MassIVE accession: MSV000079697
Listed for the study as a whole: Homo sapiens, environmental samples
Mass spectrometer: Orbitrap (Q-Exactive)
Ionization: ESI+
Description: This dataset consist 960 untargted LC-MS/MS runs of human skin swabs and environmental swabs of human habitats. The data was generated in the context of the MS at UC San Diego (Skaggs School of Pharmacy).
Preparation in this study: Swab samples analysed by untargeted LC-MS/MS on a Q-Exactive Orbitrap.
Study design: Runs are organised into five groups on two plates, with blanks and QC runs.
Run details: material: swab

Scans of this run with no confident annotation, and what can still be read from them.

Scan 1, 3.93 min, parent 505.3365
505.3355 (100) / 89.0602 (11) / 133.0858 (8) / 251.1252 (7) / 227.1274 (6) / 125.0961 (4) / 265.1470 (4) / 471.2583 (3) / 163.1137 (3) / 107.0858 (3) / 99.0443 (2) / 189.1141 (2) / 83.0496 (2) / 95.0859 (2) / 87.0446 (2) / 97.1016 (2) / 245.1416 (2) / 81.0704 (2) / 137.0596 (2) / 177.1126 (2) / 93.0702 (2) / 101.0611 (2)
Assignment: Likely formula C24H50O9 ([M+Na]+, ion C24H50NaO9+). Likely class: Organooxygen compounds. Another ion of the same compound would help confirm this.
Peak formulas, by exact mass: 81.0704 C6H9+ | 83.0496 C5H7O+ | 87.0446 C4H7O2+ | 89.0602 C4H9O2+ | 93.0702 C7H9+ | 95.0859 C7H11+ | 97.1016 C7H13+ | 99.0443 C5H7O2+ | 107.0858 C8H11+ | 125.0961 C8H13O+ | 137.0596 C8H9O2+ | 227.1274 C12H19O4+ | 505.3355 C24H50NaO9+ (precursor)

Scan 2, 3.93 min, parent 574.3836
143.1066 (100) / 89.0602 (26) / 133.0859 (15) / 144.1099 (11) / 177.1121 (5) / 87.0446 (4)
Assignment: By mass alone: 89.0602 C4H9O2+. Possible markers: 89.0602 (polyethylene glycol unit). Tentative formulas, best first: C28H58NNaO7P+, score 0.65; C30H57NO7P+, score 0.09. If right, neutral C28H58NO7P, [M+Na]+. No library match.

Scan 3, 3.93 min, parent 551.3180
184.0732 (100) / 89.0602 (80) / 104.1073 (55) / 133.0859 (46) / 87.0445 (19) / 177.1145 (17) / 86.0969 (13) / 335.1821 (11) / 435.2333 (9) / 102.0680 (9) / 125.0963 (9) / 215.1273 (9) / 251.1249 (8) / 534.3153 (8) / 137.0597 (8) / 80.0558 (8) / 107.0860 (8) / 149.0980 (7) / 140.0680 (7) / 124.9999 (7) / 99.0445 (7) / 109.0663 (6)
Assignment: By mass alone: 125.0963 C8H13O+, 107.0860 C8H11+, 104.1073 C5H14NO+, 99.0445 C5H7O2+, 89.0602 C4H9O2+, 87.0445 C4H7O2+, 86.0969 C5H12N+. Possible markers: 104.1073 (choline), 89.0602 (polyethylene glycol unit). No formula scored well. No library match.

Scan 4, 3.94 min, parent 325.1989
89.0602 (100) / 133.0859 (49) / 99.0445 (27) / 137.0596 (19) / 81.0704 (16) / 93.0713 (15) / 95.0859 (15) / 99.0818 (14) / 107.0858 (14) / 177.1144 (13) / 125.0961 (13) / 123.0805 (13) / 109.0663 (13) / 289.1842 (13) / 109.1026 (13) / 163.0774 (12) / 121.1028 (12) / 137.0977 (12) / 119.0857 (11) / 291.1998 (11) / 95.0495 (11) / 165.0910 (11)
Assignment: Likely formula C18H28O5 ([M+H]+, ion C18H29O5+).
Chance of each structure for C18H28O5 [M+H]+: Hymeglusin, CC(=CC(=O)O)C=C(C)CC(C)CCCCC1OC(=O)C1CO 0.09 | CC12CC3OCCCC3OC1CC1OC3CCCOC3CC1O2 0.05 | something else 0.86
Peak formulas, by exact mass: 81.0704 C6H9+ | 95.0495 C6H7O+ | 95.0859 C7H11+ | 99.0445 C5H7O2+ | 107.0858 C8H11+ | 119.0857 C9H11+ | 123.0805 C8H11O+ | 125.0961 C8H13O+ | 137.0596 C8H9O2+ (loss of C10H20O3) | 165.0910 C10H13O2+ (loss of C8H16O3)

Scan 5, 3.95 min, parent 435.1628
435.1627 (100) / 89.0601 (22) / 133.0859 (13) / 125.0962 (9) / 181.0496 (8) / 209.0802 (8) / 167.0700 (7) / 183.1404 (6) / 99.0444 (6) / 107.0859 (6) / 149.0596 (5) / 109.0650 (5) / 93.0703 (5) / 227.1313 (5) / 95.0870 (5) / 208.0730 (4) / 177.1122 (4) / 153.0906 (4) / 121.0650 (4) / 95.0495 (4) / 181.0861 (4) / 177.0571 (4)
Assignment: Tentative composition C22H27O9+. Another ion of the same compound would help confirm this.
Peak formulas, by exact mass: 89.0601 C4H9O2+ | 93.0703 C7H9+ | 95.0495 C6H7O+ | 99.0444 C5H7O2+ | 107.0859 C8H11+ | 109.0650 C7H9O+ | 121.0650 C8H9O+ | 125.0962 C8H13O+ | 149.0596 C9H9O2+ | 153.0906 C9H13O2+ | 167.0700 C9H11O3+ | 181.0496 C9H9O4+ | 181.0861 C10H13O3+ | 208.0730 C11H12O4+• | 209.0802 C11H13O4+ | 435.1627 C22H27O9+ (precursor)

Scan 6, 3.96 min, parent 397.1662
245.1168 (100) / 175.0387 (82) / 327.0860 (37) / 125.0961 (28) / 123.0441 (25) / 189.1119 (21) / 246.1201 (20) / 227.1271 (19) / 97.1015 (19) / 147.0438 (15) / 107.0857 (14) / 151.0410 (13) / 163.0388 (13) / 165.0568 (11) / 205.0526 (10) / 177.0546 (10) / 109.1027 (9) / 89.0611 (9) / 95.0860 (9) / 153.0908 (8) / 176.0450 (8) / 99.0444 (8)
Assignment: Tentative composition C23H25O6+.
Peak formulas, by exact mass: 95.0860 C7H11+ | 97.1015 C7H13+ | 99.0444 C5H7O2+ | 107.0857 C8H11+ | 123.0441 C7H7O2+ | 125.0961 C8H13O+ | 147.0438 C9H7O2+ | 153.0908 C9H13O2+ | 163.0388 C9H7O3+ | 175.0387 C10H7O3+ | 177.0546 C10H9O3+ | 189.1119 C9H17O4+ | 227.1271 C12H19O4+ (loss of C11H6O2) | 245.1168 C15H17O3+ (loss of C8H8O3) | 327.0860 C18H15O6+ (loss of C5H10)

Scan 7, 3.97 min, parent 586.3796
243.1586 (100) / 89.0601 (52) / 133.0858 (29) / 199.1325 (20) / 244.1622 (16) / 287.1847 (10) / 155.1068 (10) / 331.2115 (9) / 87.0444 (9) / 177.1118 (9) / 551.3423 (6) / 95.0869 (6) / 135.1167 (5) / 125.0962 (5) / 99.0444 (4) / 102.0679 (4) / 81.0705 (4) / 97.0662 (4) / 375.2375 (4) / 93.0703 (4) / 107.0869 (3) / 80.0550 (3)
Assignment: Likely formula C27H52O12 ([M+NH4]+, ion C27H56NO12+).
Chance of each structure for C27H52O12 [M+NH4]+: O=C(CCCCCCCCCC(=O)OCCOCCOCCOCCO)OCCOCCOCCOCCO (in silico) 0.15 | something else 0.85
Peak formulas, by exact mass: 87.0444 C4H7O2+ | 89.0601 C4H9O2+ | 99.0444 C5H7O2+ | 125.0962 C8H13O+ | 135.1167 C10H15+ | 155.1068 C9H15O2+ | 199.1325 C11H19O3+ | 243.1586 C13H23O4+ | 287.1847 C15H27O5+ | 551.3423 C27H51O11+ (loss of H2O + NH3)

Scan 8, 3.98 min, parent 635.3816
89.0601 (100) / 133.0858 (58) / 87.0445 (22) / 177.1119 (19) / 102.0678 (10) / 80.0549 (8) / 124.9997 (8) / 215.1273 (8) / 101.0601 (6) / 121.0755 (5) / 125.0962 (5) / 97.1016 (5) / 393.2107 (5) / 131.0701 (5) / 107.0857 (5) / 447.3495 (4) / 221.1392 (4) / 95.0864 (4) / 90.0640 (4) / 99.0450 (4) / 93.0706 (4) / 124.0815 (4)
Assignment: [M+H]+ of C28H58O15, probably HO-PEG14-OH, OCCOCCOCCOCCOCCOCCOCCOCCOCCOCCOCCOCCOCCOCCO.
Chance of each structure for C28H58O15 [M+H]+: HO-PEG14-OH, OCCOCCOCCOCCOCCOCCOCCOCCOCCOCCOCCOCCOCCOCCO 0.78 | something else 0.22
Peak formulas, by exact mass: 87.0445 C4H7O2+ | 89.0601 C4H9O2+ (piece *CCOCCO) | 93.0706 C7H9+ | 95.0864 C7H11+ | 97.1016 C7H13+ | 99.0450 C5H7O2+ | 101.0601 C5H9O2+ | 107.0857 C8H11+ | 125.0962 C8H13O+ | 131.0701 C6H11O3+ | 215.1273 C11H19O4+ | 221.1392 C10H21O5+ (piece *CCOCCOCCOCCOCCO)
